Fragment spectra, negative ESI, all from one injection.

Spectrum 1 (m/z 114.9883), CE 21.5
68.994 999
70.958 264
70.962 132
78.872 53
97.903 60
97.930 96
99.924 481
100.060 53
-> Likely inorganic or metal-containing ion. A better scan would help confirm this. (p = 0.78). tR 36.8 min.

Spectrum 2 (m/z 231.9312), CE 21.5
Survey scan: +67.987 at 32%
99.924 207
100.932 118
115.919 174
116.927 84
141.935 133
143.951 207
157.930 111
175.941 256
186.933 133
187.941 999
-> Likely inorganic or metal-containing ion. (p = 0.80). tR 36.8 min.

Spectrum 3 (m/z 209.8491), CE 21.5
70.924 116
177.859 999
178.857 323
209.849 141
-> Likely inorganic or metal-containing ion. A better scan would help confirm this. (p = 0.78). tR 36.8 min.

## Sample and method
Organism: Solanum lycopersicum
Instrument: Thermo Q Exactive Plus Orbitrap
Strain: Moneymaker
Extract: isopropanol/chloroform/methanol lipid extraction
Treatment: control (no waterlogging)
Method: C30 reversed phase, negative mode
Material: roots
This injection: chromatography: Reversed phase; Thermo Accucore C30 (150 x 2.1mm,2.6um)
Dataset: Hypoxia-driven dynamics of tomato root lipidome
